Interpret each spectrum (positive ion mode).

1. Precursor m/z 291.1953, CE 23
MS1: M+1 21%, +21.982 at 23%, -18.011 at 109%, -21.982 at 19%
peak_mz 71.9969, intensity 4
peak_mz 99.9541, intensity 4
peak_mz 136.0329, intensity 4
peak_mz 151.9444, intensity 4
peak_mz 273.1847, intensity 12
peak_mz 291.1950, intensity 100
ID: Composition C18H27O3+; not identified further. Observed at 123 s.

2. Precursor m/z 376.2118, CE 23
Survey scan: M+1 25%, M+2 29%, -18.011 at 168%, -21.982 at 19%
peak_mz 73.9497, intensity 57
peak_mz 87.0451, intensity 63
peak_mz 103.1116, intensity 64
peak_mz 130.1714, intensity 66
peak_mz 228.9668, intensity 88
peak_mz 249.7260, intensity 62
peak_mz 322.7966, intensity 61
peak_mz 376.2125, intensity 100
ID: Ion formula probably C21H30NO5+. Another ion of the same compound would help confirm this. Observed at 126 s.

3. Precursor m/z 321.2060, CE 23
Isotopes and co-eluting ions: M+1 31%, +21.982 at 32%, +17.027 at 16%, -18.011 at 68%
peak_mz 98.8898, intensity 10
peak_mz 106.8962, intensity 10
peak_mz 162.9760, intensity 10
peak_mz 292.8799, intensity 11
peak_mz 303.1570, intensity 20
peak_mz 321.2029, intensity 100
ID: Ion formula probably C19H29O4+. Another ion of the same compound would help confirm this. Observed at 127 s.

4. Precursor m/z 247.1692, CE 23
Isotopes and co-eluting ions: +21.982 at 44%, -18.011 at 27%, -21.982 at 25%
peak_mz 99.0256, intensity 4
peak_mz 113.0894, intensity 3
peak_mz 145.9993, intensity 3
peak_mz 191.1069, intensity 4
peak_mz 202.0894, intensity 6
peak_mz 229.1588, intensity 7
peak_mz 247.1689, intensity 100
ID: Ion formula probably C16H23O2+. Observed at 127 s.

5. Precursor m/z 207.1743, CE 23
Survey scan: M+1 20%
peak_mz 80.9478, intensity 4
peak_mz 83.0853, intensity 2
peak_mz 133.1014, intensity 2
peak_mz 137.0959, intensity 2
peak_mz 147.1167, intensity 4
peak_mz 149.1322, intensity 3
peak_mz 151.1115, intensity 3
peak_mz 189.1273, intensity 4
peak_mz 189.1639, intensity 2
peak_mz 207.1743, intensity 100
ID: Composition C14H23O+; not identified further. Observed at 128 s.
Annotated peaks: m/z 83.0853 C6H11+ (C8H12O lost); m/z 133.1014 C10H13+ (C4H10O lost); m/z 137.0959 C9H13O+ (C5H10 lost); m/z 147.1167 C11H15+ (C3H8O lost); m/z 149.1322 C11H17+ (C3H6O lost); m/z 151.1115 C10H15O+ (C4H8 lost); m/z 189.1639 C14H21+ (H2O lost); m/z 207.1743 precursor
Possible structures for C14H22O [M+H]+ (probability): Cashmeran, CC1C(C)(C)C2=C(C(=O)CCC2)C1(C)C (0.18); alpha-Irone, CC(=O)C=CC1C(C)=CCC(C)C1(C)C (0.11); beta-Irone, CC(=O)C=CC1=C(C)CCC(C)C1(C)C (0.04); none of these (0.67)

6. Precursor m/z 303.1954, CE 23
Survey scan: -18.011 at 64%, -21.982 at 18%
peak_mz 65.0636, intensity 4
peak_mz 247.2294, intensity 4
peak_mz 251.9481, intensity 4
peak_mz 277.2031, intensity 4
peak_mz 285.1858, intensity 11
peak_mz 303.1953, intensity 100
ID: C19H27O3+; most likely C19H26O3 as [M+H]+. No structure assigned. Observed at 129 s.

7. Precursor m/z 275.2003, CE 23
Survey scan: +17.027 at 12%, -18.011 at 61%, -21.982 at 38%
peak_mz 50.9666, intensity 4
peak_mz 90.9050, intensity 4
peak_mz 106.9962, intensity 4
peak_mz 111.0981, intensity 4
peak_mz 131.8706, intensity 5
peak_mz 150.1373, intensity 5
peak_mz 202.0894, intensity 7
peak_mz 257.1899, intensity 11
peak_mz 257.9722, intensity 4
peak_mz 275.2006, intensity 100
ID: [M+H]+ of C18H26O2; best candidate, uncertain: Nandrolone, CC12CCC3C4CCC(=O)C=C4CCC3C1CCC2O. Observed at 131 s.

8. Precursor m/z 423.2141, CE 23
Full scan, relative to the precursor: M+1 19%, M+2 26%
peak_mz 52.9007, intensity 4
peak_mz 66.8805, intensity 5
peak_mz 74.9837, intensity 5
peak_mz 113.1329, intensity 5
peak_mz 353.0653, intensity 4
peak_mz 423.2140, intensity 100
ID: Ion formula probably C24H32NaO5+. Observed at 132 s.

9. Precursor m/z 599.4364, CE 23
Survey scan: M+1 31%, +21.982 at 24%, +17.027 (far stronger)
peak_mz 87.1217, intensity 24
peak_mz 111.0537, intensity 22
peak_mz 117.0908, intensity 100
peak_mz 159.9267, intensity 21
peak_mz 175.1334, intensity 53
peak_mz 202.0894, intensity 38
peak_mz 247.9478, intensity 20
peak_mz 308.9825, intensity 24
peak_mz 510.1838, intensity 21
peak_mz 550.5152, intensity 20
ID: Likely PPG (10), CC(O)COC(C)COC(C)COC(C)COC(C)COC(C)COC(C)COC(C)COC(C)COC(C)CO (C30H62O11, [M+H]+). Observed at 133 s.

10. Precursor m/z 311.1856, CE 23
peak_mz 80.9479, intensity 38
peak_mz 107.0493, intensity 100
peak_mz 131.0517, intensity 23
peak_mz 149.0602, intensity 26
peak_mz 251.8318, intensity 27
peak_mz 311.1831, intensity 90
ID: Ion formula probably C17H27O5+. Another ion of the same compound would help confirm this. The spectrum may be mixed. Observed at 135 s.
Annotated peaks: m/z 107.0493 C7H7O+; m/z 149.0602 C9H9O2+ (C8H18O3 lost); m/z 311.1831 precursor

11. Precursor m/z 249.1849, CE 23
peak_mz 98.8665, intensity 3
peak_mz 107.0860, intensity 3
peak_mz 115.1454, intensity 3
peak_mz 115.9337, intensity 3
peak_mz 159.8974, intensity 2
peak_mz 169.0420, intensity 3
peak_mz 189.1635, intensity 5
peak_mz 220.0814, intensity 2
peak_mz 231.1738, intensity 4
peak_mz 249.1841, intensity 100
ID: Composition C16H25O2+; not identified further. The spectrum may be mixed. Observed at 136 s.

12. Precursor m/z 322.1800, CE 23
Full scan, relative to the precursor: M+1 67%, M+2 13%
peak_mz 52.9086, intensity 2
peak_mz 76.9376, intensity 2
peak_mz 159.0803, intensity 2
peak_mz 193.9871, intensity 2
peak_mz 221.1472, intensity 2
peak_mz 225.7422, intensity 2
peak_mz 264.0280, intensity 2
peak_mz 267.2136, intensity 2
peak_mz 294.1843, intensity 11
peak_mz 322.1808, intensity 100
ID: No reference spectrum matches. Formula: undetermined. Precursor loses CO to 294.1843. Observed at 139 s.

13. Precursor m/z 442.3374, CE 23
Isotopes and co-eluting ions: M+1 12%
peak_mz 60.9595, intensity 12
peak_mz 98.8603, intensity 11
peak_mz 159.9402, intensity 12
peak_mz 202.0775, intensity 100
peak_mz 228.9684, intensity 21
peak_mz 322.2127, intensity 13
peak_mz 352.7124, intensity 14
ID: Ion formula probably C21H48NO8+. Another ion of the same compound would help confirm this. Observed at 140 s.

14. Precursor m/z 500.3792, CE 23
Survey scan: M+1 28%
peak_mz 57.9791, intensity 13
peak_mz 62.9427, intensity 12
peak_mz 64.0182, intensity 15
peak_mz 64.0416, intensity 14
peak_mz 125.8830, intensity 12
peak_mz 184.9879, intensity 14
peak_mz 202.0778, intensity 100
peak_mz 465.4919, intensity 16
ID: Ion formula probably C24H54NO9+. This scan alone may not settle the call. Observed at 140 s.

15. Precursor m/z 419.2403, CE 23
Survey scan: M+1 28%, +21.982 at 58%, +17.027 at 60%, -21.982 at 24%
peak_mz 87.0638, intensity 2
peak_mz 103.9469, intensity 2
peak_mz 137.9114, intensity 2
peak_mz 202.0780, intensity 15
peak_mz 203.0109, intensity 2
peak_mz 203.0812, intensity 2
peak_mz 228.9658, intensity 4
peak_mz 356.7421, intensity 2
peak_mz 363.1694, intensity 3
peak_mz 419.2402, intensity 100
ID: Ion formula probably C22H36NaO6+. Another ion of the same compound would help confirm this. Observed at 141 s.

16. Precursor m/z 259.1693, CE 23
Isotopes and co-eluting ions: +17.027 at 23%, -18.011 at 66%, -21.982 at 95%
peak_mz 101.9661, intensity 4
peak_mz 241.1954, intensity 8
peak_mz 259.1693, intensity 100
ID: Ion formula probably C17H23O2+. This scan alone may not settle the call. Observed at 142 s.

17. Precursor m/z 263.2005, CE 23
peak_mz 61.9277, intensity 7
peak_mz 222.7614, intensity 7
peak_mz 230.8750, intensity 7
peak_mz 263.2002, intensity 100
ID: Ion formula probably C17H27O2+. May be an in-source fragment. The spectrum may be mixed. Observed at 142 s.

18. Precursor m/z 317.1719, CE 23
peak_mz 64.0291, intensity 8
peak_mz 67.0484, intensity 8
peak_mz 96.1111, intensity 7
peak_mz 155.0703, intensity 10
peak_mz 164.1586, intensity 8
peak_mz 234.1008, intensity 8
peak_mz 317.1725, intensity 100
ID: Ion formula probably C17H26NaO4+. The spectrum may be mixed. Observed at 143 s.
Annotated peaks: m/z 155.0703 C8H11O3+ (C9H15NaO lost); m/z 317.1725 precursor

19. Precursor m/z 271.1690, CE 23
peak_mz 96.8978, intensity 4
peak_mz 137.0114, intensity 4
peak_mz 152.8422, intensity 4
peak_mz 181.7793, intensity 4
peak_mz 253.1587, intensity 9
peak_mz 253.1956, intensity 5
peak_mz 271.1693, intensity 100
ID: C18H23O2+; most likely C18H22O2 as [M+H]+. No structure assigned. The spectrum may be mixed. Observed at 146 s.

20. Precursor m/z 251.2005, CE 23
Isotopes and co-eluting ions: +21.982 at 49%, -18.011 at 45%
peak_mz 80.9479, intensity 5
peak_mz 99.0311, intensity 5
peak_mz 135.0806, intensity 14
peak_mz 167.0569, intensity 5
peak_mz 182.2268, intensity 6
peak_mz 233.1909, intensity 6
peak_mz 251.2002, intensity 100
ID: Ion formula probably C16H27O2+. Observed at 146 s.

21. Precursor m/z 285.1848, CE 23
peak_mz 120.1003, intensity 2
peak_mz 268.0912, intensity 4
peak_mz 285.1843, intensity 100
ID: Ion formula probably C19H25O2+. This scan alone may not settle the call. The spectrum may be mixed. Observed at 148 s.

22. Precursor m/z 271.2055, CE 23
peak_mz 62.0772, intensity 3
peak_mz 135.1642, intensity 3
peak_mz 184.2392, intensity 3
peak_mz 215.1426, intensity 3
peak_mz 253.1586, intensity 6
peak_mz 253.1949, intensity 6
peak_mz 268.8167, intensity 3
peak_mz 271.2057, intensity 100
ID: Ion formula probably C19H27O+. The spectrum may be mixed. Observed at 150 s.

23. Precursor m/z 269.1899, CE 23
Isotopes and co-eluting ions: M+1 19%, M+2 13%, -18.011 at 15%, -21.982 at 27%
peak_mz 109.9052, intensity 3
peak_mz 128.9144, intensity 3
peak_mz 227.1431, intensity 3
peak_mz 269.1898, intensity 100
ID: Ion formula probably C19H25O+. Another ion of the same compound would help confirm this. Observed at 154 s.

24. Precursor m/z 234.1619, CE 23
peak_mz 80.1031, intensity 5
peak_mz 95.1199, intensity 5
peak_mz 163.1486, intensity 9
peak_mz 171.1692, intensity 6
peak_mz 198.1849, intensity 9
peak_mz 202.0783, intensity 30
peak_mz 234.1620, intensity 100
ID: Ion formula probably C12H25ClNO+. This scan alone may not settle the call. Observed at 156 s.

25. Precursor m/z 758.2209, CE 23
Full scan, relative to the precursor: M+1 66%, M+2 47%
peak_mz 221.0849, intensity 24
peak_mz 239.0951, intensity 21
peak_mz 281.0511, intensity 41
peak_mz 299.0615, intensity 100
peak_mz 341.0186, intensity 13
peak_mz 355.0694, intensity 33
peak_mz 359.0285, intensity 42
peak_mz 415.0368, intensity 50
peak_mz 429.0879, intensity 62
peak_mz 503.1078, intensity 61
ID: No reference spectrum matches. Formula: undetermined. Observed at 159 s.

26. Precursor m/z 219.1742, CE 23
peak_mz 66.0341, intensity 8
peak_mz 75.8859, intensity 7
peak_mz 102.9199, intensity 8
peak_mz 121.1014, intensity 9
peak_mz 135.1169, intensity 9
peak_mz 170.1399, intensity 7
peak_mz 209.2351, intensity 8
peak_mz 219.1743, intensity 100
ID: Composition C15H23O+; not identified further. The spectrum may be mixed. Observed at 168 s.

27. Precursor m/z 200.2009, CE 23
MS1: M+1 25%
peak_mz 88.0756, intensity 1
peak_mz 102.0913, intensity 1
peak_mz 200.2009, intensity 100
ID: Tentatively Dodecanamide, CCCCCCCCCCCC(N)=O or a related isomer (C12H25NO, [M+H]+). Observed at 169 s.
Annotated peaks: m/z 88.0756 C4H10NO+ (C8H16 lost); m/z 102.0913 C5H12NO+ (C7H14 lost); m/z 200.2009 precursor
Possible structures for C12H25NO [M+H]+ (probability): Dodecanamide, CCCCCCCCCCCC(N)=O (0.60); none of these (0.40)

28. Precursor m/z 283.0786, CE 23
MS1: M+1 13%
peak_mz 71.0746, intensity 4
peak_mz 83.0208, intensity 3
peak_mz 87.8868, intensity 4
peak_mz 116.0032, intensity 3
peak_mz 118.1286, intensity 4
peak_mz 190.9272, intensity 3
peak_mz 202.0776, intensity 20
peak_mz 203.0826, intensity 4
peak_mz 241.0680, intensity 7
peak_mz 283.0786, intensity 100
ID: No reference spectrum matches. Tentative formulas, best first: C17H15O2S+ (35% of fragment height). Precursor loses C2H2O to 241.0680. Observed at 173 s.

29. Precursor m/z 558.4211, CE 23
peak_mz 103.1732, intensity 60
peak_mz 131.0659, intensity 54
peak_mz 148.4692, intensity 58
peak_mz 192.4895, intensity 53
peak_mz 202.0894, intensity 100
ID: Ion formula probably C27H60NO10+. This scan alone may not settle the call. Some main peaks are unassigned, so the spectrum may be mixed. Observed at 178 s.

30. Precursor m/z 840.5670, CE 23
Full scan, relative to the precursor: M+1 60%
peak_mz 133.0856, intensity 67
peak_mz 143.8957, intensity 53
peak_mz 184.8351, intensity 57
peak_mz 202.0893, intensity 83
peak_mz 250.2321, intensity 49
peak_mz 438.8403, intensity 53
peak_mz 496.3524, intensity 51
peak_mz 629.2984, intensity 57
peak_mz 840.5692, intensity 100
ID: Ion formula probably C42H82NO15+. This scan alone may not settle the call. Some main peaks are unassigned, so the spectrum may be mixed. Observed at 181 s.

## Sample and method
Organism: Homo sapiens
Instrument: Thermo Orbitrap Exploris 240
Preparation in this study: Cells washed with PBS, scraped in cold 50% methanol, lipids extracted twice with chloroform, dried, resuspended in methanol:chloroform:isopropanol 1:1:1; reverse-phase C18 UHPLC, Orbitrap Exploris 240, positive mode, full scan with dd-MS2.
Run details: strain: HFF-hTERT fibroblasts; treatment: HCMV infection (TB40/E-GFP); material: cultured fibroblast cells; time: 48 hours post infection
Dataset: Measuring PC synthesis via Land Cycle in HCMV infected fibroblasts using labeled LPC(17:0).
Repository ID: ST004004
